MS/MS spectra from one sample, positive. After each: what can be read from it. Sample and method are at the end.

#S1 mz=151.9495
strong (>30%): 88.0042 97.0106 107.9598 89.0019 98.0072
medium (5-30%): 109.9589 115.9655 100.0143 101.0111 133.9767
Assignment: Mass differences fit CO2 to 107.9598. Observed at 4.3 min.

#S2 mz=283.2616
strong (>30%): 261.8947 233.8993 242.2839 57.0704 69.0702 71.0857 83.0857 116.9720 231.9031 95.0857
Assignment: Composition C18H35O2+; not identified further. This scan alone may not settle the call. Much of the strong signal is not assigned to this ion. Observed at 4.4 min.

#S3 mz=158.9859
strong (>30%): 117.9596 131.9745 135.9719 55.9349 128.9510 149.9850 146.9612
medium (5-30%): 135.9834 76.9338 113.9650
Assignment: Likely inorganic or metal-containing ion. (p = 0.80). Observed at 4.4 min.

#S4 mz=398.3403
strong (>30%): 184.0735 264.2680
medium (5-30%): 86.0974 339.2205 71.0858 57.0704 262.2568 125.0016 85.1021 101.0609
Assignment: Small ions: 101.0609 C5H9O2+, 86.0974 C5H12N+, 85.1021 C6H13+, 71.0858 C5H11+, 57.0704 C4H9+. Observed at 4.6 min.

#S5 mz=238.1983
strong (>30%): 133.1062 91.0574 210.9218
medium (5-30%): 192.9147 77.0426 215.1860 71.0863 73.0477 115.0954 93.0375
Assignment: No confident match or formula. Observed at 4.6 min.

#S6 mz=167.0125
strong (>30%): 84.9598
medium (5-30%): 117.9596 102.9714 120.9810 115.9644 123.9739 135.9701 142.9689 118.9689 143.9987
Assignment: Likely inorganic or metal-containing ion. (p = 0.80). Observed at 4.6 min.

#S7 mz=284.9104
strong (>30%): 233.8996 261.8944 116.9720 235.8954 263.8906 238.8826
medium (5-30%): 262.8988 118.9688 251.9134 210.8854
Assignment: Likely inorganic or metal-containing ion. (p = 0.80). Observed at 4.7 min.

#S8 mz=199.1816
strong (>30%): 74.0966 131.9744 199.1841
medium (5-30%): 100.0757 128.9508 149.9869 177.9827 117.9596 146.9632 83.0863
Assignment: Likely formula C11H22N2O ([M+H]+, ion C11H23N2O+). Observed at 4.7 min.

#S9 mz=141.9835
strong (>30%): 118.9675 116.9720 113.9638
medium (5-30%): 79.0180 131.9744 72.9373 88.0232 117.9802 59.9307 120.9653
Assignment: Likely inorganic or metal-containing ion. (p = 0.80). Observed at 4.9 min.

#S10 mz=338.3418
strong (>30%): 83.0856 [C6H11+] 338.3419 [C22H44NO+ (precursor)] 97.1011 [C7H13+] 95.0855 [C7H11+] 69.0702 [C5H9+] 57.0704 [C4H9+] 81.0700 [C6H9+] 321.3199 121.1026 71.0863 [C5H11+]
Assignment: Likely formula C22H43NO ([M+H]+, ion C22H44NO+). Class: Fatty Acyls. (p = 0.93). Observed at 5.1 min.

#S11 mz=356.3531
strong (>30%): 338.3410 [C22H44NO+] 115.9642 83.0856 [C6H11+] 97.1012 [C7H13+] 69.0702 [C5H9+] 57.0703 [C4H9+] 81.0701 [C6H9+] 95.0856 [C7H11+] 321.3156 [C22H41O+] 339.3447
Assignment: Likely formula C22H45NO2 ([M+H]+, ion C22H46NO2+). Class: Fatty Acyls. (p = 0.84). Observed at 5.1 min.

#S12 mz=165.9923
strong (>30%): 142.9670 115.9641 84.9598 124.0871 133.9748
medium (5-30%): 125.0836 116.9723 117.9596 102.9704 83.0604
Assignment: No confident match or formula. Observed at 5.3 min.

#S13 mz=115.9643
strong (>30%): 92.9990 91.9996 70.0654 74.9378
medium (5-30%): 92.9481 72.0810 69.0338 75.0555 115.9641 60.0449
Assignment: Not annotated. Observed at 5.3 min.

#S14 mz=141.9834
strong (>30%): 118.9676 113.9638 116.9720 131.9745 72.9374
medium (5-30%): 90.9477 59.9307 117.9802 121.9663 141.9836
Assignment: Unknown. Observed at 5.5 min.

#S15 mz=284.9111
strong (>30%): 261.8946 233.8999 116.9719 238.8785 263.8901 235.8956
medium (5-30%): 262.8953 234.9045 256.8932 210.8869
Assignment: Likely inorganic or metal-containing ion. (p = 0.80). Observed at 5.5 min.

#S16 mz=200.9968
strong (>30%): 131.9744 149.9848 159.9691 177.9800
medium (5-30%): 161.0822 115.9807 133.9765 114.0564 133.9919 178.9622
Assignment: Likely inorganic or metal-containing ion. (p = 0.80). Observed at 5.5 min.

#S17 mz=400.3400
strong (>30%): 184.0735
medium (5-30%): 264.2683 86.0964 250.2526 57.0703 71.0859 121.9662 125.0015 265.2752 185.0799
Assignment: Small ions: 86.0964 C5H12N+, 71.0859 C5H11+, 57.0703 C4H9+. Observed at 5.7 min.

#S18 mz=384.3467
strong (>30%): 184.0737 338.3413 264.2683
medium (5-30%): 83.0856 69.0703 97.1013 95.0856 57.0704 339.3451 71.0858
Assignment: Mass differences fit CH2O2 to 338.3413. Small ions: 97.1013 C7H13+, 95.0856 C7H11+, 83.0856 C6H11+, 71.0858 C5H11+, 69.0703 C5H9+, 57.0704 C4H9+. Observed at 5.7 min.

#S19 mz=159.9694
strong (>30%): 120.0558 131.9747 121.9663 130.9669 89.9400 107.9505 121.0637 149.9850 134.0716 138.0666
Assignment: Likely inorganic or metal-containing ion. (p = 0.80). Observed at 5.7 min.

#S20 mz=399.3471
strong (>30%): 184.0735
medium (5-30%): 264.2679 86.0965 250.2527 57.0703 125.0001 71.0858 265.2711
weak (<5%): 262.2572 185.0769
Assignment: Small ions: 86.0965 C5H12N+, 71.0858 C5H11+, 57.0703 C4H9+. Observed at 5.8 min.

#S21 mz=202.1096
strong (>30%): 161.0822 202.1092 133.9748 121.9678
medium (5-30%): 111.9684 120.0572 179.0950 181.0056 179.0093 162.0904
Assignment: Tentative composition C10H12N5+. This scan alone may not settle the call. Much of the strong signal is not assigned to this ion. Observed at 5.8 min.

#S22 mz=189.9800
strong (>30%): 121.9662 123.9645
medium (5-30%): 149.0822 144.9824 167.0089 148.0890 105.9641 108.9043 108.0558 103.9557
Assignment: Likely inorganic or metal-containing ion. (p = 0.80). Observed at 5.9 min.

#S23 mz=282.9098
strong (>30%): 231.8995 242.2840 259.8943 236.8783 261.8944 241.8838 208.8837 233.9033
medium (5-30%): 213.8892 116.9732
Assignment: Likely inorganic or metal-containing ion. (p = 0.80). Observed at 5.9 min.

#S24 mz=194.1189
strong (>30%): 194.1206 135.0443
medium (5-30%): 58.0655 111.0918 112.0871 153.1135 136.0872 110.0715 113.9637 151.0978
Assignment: Ranked ion formulas (unconfirmed): C11H16NO2+ (30% of fragment height). Small ions: 58.0655 C3H8N+. Observed at 5.9 min.

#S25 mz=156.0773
strong (>30%): 110.0714 [C5H8N3+] 114.1028 98.0964 72.0811 [C4H10N+] 87.0553 [C3H7N2O+] 111.0918 70.0654 [C4H8N+] 112.0881 [C5H10N3+]
medium (5-30%): 97.0761 [C5H9N2+] 115.9641
Assignment: [M+H]+ of C6H9N3O2; best candidate, uncertain: histidine, NC(Cc1c[nH]cn1)C(=O)O. (p = 0.61). Observed at 6.1 min.
Ranked candidates for C6H9N3O2 [M+H]+: 0.61 histidine, NC(Cc1c[nH]cn1)C(=O)O; 0.39 something else

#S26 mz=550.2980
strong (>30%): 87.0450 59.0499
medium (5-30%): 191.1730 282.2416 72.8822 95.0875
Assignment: Small ions: 87.0450 C4H7O2+, 59.0499 C3H7O+. Observed at 6.1 min.

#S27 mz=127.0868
strong (>30%): 111.0918 70.0654 [C4H8N+] 85.0761 [C4H9N2+]
medium (5-30%): 59.0608 [C2H7N2+] 112.0950 60.0448 [C2H6NO+]
weak (<5%): 83.0605 [C4H7N2+] 86.0064
Assignment: Composition C6H11N2O+; not identified further. (p = 0.99). Observed at 6.2 min.

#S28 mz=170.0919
strong (>30%): 111.0918 [C6H11N2+] 89.0710 [C3H9N2O+] 59.0608 [C2H7N2+] 98.0713 [C4H8N3+] 113.1074 72.0446 [C3H6NO+] 154.1339 124.0871 [C6H10N3+]
medium (5-30%): 83.0605 [C4H7N2+] 85.0761 [C4H9N2+]
Assignment: Likely formula C7H11N3O2 ([M+H]+, ion C7H12N3O2+). This scan alone may not settle the call. (p = 0.75). Observed at 6.4 min.
Ranked candidates: 0.06 1-Methyl-L-histidine, Cn1cnc(CC(N)C(=O)O)c1 as [M+H]+; 0.05 3-methylhistidine, C[n+]1c[nH]cc1CC(N)C(=O)O as [M+H]+; 0.04 2-(1H-imidazol-5-ylmethylamino)propanoic acid, CC(NCc1cnc[nH]1)C(=O)O as [M+H]+; 0.85 something else

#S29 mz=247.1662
strong (>30%): 124.0871 [C6H10N3+] 161.0822 [C8H9N4+] 179.0928 137.0824 [C6H9N4+]
medium (5-30%): 220.1192 112.0873 [C5H10N3+] 247.1668 [C12H19N6+ (precursor)] 207.0908 205.1231 138.1028 [C7H12N3+]
Assignment: Tentative composition C12H19N6+. This spectrum alone may not be enough to confirm it. (p = 0.77). Observed at 6.6 min.

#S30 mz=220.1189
strong (>30%): 112.0870 [C5H10N3+] 179.0927 [C8H11N4O+] 137.0823 [C6H9N4+] 110.0714 [C5H8N3+] 178.1114 138.1027 [C7H12N3+] 136.0871 [C7H10N3+] 111.0917 [C6H11N2+] 97.0761 [C5H9N2+]
medium (5-30%): 109.0761 [C6H9N2+]
Assignment: Tentative composition C10H14N5O+. (p = 0.69). Observed at 7.6 min.

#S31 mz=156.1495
strong (>30%): 110.0713 69.0450 [C3H5N2+]
medium (5-30%): 97.0760 [C5H9N2+] 111.0917 [C6H11N2+] 87.0553 98.0964 [C6H12N+] 114.1027 [C5H12N3+] 139.1230 [C8H15N2+] 70.0654 [C4H8N+] 112.0880 [C5H10N3+]
Assignment: Likely formula C8H17N3 ([M+H]+, ion C8H18N3+). (p = 0.84). Observed at 7.6 min.

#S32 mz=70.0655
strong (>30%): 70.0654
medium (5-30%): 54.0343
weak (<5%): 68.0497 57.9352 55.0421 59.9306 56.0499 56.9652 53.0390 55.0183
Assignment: Likely formula C4H7N ([M+H]+, ion C4H8N+). Observed at 7.8 min.

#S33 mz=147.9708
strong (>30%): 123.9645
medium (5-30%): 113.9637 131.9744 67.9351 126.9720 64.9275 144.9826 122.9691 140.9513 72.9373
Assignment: Likely inorganic or metal-containing ion. (p = 0.80). Observed at 7.9 min.

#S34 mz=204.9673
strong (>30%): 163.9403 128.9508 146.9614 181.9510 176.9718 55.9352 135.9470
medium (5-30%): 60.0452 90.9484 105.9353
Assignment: Likely inorganic or metal-containing ion. (p = 0.80). Observed at 9.0 min.

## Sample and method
Mass spectrometer: Q-Exactive
Method: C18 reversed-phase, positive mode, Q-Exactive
Run type: blank
Data set: Mouse Blood Metabolites
Tags: Mouse, Blood
